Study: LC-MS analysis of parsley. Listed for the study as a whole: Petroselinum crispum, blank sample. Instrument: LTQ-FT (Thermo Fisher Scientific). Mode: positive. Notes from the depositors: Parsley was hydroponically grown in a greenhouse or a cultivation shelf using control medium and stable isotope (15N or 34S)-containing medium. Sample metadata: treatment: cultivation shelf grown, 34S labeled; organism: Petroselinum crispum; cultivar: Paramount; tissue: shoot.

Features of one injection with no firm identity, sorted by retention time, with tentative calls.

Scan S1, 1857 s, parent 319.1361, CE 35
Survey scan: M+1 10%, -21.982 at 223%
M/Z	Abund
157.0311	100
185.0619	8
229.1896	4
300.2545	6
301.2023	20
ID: Ion formula probably C12H24NaO8+. This ion alone may not settle the call.

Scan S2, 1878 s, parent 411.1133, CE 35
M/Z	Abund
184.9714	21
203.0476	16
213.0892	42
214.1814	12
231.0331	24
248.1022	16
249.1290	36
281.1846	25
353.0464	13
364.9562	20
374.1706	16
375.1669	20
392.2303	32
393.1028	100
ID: Mass differences fit H2O to 393.1028.

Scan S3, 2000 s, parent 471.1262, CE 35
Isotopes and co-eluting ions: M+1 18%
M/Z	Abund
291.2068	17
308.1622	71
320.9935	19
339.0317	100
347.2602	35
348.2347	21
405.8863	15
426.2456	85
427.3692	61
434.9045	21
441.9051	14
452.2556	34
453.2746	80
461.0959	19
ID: Ion formula probably C22H24NaO10+. Much of the strong signal is not assigned to this ion.

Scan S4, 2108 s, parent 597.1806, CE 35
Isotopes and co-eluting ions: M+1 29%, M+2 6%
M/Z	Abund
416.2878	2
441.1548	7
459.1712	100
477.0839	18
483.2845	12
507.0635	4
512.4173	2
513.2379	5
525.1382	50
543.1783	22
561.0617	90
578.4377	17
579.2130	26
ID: Ion formula probably C27H33O15+.

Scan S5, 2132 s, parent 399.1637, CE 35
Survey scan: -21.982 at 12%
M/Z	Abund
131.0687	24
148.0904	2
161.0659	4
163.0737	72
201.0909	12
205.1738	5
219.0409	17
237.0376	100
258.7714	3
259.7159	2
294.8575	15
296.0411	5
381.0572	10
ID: Ranked ion formulas (unconfirmed): C18H24N4NaO5+ (59% of fragment height).

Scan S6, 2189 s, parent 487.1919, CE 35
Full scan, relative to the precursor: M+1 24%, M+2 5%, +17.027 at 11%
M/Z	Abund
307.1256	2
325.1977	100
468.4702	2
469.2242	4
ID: Ranked ion formulas (unconfirmed): C21H31N2O11+ (60% of fragment height).

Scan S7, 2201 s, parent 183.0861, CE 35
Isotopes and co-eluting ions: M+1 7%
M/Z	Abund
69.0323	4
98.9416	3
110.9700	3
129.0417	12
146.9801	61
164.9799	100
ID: Ion formula probably C6H15O6+. A better scan would help confirm this. Much of the strong signal is not assigned to this ion.

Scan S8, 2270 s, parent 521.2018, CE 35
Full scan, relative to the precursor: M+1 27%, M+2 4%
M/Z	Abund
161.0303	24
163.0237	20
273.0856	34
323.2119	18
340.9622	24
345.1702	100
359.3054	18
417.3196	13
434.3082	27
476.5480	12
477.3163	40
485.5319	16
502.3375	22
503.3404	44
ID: Ion formula probably C26H33O11+. Much of the strong signal is not assigned to this ion.

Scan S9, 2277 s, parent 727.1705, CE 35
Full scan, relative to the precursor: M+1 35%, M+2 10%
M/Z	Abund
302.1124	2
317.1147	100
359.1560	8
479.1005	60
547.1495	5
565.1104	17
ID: Ranked ion formulas (unconfirmed): C25H36N4O19P+ (100% of fragment height).

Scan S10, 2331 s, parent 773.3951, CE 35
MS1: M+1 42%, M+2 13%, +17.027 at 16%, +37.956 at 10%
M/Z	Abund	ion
229.0518	3
230.1467	4
257.2066	3
258.1548	11
259.0989	4
268.0388	3
269.0881	3
271.1385	2
286.0457	31
287.1662	7
301.0760	100	C9H17O11+
302.0933	80	C20H14O3+•
303.1121	54
561.5458	3
ID: Ion formula probably C38H61O16+. A better scan would help confirm this.

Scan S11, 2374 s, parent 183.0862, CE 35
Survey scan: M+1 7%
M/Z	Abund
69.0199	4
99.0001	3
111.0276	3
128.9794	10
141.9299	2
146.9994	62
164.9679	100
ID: Ion formula probably C6H15O6+. Much of the strong signal is not assigned to this ion.

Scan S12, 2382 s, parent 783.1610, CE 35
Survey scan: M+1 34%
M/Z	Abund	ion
287.1390	27
329.1492	8
353.1604	2
418.6786	3
517.1924	11
535.1072	100	C24H23O14+
559.2430	8
577.2908	3
621.3796	2
738.5895	2
756.7848	3
764.3293	6
765.1348	13
ID: Ion formula probably C33H35O22+.

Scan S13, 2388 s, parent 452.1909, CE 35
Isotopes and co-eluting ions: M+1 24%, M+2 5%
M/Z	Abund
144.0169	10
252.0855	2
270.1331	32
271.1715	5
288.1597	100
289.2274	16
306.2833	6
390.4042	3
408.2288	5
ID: No confident match or formula.

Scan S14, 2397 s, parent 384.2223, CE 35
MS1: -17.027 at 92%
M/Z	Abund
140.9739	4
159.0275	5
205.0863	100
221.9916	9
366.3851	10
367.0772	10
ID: Ranked ion formulas (unconfirmed): C16H34NO9+ (36% of fragment height).

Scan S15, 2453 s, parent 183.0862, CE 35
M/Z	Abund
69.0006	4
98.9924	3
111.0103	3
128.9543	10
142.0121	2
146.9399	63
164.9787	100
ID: Ion formula probably C6H15O6+. Much of the strong signal is not assigned to this ion.

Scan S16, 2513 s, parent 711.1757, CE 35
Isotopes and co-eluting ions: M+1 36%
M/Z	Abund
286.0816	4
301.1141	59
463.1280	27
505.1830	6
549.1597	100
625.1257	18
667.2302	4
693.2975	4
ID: Ranked ion formulas (unconfirmed): C25H36N4O18P+ (87% of fragment height); C24H40O22P+ (87% of fragment height).

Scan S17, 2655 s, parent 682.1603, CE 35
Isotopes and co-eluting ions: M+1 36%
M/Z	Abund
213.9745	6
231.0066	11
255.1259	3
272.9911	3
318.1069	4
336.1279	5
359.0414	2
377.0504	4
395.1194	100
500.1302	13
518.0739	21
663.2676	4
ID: Ranked ion formulas (unconfirmed): C21H38N3O18P2+ (91% of fragment height).

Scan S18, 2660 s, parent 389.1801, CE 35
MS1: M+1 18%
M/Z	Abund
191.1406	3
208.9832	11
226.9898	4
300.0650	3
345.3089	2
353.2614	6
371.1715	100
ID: Ranked ion formulas (unconfirmed): C18H29O9+ (41% of fragment height). The first would be C18H28O9 as [M+H]+.

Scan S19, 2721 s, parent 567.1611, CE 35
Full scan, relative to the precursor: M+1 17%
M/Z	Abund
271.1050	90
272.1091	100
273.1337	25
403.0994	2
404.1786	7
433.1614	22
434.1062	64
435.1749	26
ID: Ion formula probably C26H29O14+. What was isolated is the M+2 isotope of that ion.

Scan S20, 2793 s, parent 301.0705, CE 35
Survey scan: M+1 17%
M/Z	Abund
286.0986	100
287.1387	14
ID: Ion formula probably C16H13O6+. A better scan would help confirm this. Much of the strong signal is not assigned to this ion.

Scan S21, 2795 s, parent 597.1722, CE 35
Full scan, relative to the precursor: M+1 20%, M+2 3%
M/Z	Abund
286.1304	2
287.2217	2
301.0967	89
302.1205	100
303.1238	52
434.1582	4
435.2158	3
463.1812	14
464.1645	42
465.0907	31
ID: Ion formula probably C27H31O15+. What was isolated is the M+2 isotope of that ion.

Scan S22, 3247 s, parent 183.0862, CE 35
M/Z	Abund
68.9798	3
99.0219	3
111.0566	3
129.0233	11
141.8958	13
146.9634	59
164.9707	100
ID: Ion formula probably C6H15O6+. Much of the strong signal is not assigned to this ion.

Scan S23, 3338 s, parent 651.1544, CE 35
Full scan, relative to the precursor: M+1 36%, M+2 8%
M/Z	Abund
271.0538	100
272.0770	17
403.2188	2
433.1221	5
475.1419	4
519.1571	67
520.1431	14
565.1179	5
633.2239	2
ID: Ranked ion formulas (unconfirmed): C23H32N4O16P+ (96% of fragment height).

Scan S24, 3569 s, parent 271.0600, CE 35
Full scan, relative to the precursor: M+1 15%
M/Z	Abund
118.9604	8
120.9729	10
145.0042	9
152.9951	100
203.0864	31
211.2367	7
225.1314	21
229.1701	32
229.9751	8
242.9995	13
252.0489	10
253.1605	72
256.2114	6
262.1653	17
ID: Ion formula probably C15H11O5+. A better scan would help confirm this. Much of the strong signal is not assigned to this ion.

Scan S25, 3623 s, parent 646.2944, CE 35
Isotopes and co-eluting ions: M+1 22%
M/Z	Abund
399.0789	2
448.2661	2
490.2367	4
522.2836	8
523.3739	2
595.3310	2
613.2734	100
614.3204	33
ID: Ranked ion formulas (unconfirmed): C36H44N3O6S+ (78% of fragment height).

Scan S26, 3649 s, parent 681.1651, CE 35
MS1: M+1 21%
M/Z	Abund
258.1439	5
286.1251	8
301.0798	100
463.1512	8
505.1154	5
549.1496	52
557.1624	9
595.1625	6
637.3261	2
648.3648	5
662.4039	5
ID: Ranked ion formulas (unconfirmed): C24H34N4O17P+ (78% of fragment height).

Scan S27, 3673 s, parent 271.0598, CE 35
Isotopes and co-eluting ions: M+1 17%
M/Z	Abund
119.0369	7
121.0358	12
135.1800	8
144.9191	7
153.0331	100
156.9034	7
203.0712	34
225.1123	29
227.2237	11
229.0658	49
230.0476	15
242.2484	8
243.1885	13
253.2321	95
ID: Ion formula probably C15H11O5+. Much of the strong signal is not assigned to this ion.

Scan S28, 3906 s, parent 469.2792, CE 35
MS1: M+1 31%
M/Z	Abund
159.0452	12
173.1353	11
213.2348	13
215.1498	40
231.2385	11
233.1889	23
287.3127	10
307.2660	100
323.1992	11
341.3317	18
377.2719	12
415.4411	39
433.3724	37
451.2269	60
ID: Not annotated.

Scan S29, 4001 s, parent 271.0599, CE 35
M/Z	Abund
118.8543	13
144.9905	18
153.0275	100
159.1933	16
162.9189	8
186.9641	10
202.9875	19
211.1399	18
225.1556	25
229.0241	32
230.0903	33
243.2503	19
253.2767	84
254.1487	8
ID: Ion formula probably C15H11O5+. A better scan would help confirm this. Much of the strong signal is not assigned to this ion.
